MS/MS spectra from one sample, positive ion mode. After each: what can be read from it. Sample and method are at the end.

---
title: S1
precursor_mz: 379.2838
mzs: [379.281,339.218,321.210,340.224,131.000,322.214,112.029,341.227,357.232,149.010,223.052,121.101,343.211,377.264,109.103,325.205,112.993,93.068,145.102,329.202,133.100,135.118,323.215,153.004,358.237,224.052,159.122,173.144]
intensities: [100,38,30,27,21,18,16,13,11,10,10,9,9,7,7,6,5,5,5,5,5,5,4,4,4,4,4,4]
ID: Tentative composition C23H39O4+. This scan alone may not settle the call. Much of the strong signal is not assigned to this ion. RT = 10.8 min

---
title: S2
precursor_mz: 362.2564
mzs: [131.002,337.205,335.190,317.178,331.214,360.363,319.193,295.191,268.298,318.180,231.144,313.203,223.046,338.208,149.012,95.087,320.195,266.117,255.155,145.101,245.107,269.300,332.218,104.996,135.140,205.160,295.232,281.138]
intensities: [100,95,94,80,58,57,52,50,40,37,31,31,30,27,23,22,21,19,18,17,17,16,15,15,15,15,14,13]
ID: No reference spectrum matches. Formula: undetermined. Precursor loses CH5N to 331.214. Small ions: 145.101 C11H13+. RT = 10.5 min

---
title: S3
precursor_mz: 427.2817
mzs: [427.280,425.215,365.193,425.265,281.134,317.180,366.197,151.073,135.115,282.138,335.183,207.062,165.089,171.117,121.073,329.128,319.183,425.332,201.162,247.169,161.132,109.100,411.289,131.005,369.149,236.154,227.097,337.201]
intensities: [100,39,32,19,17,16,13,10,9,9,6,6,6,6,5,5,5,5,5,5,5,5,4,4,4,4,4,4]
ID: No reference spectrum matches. Formula: undetermined. Small ions: 171.117 C13H15+, 161.132 C12H17+. RT = 10.4 min

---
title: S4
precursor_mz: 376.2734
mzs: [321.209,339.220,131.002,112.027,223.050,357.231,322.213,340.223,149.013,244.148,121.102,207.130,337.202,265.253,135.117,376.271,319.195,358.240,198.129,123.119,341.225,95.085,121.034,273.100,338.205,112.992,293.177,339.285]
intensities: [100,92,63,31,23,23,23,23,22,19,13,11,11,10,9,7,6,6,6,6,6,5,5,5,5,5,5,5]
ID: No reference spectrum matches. Formula: undetermined. Small ions: 135.117 C10H15+, 121.102 C9H13+, 95.085 C7H11+. RT = 10.7 min

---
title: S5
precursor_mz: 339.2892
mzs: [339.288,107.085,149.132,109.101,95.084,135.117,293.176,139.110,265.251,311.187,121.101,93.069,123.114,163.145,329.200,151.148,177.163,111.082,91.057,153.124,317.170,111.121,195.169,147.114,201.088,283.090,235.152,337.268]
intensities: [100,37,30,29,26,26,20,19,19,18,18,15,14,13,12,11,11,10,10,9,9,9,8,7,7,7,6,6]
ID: Ion formula C21H39O3+; adduct and structure open. RT = 10.6 min

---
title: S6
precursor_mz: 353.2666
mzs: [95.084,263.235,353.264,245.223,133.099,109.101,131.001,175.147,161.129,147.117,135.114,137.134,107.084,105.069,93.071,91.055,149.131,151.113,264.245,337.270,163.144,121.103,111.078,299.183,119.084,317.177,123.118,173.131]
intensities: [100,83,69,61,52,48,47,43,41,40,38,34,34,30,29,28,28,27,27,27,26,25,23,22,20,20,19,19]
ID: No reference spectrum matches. Formula: undetermined. Small ions: 151.113 C10H15O+, 147.117 C11H15+, 123.118 C9H15+, 109.101 C8H13+, 91.055 C7H7+. Often a marker: 91.055 (benzyl or tropylium); isomers are possible. RT = 10.4 min

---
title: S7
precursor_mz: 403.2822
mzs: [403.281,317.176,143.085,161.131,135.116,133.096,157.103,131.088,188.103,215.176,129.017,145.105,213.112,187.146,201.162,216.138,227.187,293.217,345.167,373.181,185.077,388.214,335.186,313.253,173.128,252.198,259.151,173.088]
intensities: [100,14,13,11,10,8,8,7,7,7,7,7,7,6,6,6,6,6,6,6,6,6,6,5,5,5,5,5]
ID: Tentative composition C25H39O4+. RT = 10.5 min

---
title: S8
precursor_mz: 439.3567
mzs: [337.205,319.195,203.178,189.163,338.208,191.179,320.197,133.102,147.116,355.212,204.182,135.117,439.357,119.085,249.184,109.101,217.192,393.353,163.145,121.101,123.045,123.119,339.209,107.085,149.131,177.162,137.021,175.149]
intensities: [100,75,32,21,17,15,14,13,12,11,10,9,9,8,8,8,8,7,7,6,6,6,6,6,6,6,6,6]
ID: Ion formula C30H47O2+; adduct and structure open. Much of the strong signal is not assigned to this ion. RT = 10.2 min

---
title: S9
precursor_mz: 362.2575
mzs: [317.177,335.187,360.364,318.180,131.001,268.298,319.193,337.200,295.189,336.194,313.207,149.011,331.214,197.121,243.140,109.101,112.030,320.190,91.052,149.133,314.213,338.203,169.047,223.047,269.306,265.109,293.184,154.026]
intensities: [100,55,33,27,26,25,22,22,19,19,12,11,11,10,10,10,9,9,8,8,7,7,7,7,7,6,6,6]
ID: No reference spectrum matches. Formula: undetermined. Precursor loses CH5N to 331.214. Small ions: 149.133 C11H17+, 109.101 C8H13+. RT = 10.4 min

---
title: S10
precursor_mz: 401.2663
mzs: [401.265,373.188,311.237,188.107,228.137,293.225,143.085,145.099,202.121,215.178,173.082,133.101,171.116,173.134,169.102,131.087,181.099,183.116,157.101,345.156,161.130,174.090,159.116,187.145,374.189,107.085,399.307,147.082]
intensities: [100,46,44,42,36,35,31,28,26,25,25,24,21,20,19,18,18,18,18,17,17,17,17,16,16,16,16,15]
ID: Ion formula C25H37O4+; adduct and structure open. This scan alone may not settle the call. RT = 10.2 min

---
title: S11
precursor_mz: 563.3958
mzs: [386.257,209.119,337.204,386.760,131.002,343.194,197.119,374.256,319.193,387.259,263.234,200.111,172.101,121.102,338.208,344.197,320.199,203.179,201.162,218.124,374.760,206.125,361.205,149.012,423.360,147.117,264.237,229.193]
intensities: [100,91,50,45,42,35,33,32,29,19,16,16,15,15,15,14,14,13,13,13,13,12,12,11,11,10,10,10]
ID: Tentative composition C33H55O7+. This spectrum alone may not be enough to confirm it. Much of the strong signal is not assigned to this ion. RT = 10.2 min

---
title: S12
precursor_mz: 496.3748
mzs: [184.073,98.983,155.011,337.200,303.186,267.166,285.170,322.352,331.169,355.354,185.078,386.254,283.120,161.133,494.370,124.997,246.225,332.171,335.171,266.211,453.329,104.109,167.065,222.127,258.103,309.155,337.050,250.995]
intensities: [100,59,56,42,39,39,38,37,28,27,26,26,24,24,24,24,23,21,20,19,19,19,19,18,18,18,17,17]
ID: Tentative composition C25H55NO6P+. RT = 10.3 min

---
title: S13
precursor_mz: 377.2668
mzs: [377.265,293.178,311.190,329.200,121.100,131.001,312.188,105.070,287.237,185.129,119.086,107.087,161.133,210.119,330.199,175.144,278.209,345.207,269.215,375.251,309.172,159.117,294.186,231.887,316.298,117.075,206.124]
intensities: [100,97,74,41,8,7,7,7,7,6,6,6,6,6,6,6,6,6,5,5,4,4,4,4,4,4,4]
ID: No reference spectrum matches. Formula: undetermined. Small ions: 161.133 C12H17+, 119.086 C9H11+, 105.070 C8H9+. RT = 10.6 min

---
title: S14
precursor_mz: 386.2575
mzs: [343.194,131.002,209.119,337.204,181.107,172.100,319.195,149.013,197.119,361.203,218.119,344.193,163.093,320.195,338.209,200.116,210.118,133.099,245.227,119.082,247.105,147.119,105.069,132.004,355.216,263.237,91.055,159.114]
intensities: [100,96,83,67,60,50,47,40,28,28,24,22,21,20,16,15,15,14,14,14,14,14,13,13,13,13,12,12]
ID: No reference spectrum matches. Formula: undetermined. Precursor loses CH5N to 355.216. Small ions: 91.055 C7H7+. RT = 10.2 min

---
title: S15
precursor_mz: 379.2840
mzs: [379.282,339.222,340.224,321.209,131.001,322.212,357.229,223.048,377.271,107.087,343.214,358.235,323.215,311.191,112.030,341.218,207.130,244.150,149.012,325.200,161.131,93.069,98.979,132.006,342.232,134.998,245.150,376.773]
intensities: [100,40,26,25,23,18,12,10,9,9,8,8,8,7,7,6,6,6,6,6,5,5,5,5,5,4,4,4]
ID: Tentative composition C23H39O4+. This scan alone may not settle the call. Much of the strong signal is not assigned to this ion. RT = 10.7 min

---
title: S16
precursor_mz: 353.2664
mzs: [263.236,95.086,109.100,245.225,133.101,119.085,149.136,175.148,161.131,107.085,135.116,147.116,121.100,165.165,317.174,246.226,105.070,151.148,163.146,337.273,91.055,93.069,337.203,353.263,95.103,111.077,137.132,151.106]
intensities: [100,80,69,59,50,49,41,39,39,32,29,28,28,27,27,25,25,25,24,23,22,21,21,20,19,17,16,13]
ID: Tentative composition C21H37O4+. This spectrum alone may not be enough to confirm it. RT = 10.4 min.
Assigned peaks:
- 263.236 = C18H31O+ loss of C3H6O3
- 245.225 = C18H29+
- 175.148 = C13H19+
- 151.148 = C11H19+
- 147.116 = C11H15+
- 137.132 = C10H17+
- 135.116 = C10H15+
- 133.101 = C10H13+
- 119.085 = C9H11+
- 109.100 = C8H13+
- 107.085 = C8H11+
- 105.070 = C8H9+
- 95.086 = C7H11+
- 93.069 = C7H9+
- 91.055 = C7H7+

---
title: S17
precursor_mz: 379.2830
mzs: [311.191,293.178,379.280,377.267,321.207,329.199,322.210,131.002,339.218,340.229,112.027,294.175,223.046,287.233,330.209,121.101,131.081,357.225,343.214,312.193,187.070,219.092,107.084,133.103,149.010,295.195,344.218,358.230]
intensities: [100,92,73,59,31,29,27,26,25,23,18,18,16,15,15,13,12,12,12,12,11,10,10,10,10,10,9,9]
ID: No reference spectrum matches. Formula: undetermined. Small ions: 131.081 C5H11N2O2+, 121.101 C9H13+. RT = 10.7 min

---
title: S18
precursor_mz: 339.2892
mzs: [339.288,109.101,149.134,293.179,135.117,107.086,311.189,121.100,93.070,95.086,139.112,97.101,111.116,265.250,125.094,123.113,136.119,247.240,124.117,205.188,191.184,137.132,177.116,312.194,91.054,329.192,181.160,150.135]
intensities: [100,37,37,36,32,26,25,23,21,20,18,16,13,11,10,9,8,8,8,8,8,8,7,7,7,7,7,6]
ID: Ion formula C21H39O3+; adduct and structure open. RT = 10.7 min

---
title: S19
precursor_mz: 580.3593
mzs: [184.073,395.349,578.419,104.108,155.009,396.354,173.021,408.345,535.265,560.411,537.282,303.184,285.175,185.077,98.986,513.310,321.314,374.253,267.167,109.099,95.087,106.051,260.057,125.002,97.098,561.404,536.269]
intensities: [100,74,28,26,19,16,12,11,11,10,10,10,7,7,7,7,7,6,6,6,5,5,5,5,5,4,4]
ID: Tentatively the lipid LPS 22:1 (C28H54NO9P, [M+H]+). RT = 10.3 min.
Assigned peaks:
- 408.345 = C25H46NO3+
- 395.349 = C25H47O3+
- 374.253 = C19H36NO6+
- 321.314 = C22H41O+
- 184.073 = C5H15NO4P+
- 173.021 = C3H10O6P+
- 104.108 = C5H14NO+

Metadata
Organism: Mus musculus
Acquired on: maXis
Preparation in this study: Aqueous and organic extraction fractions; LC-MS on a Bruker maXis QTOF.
Extract: aqueous
Dataset: Mouse dataset
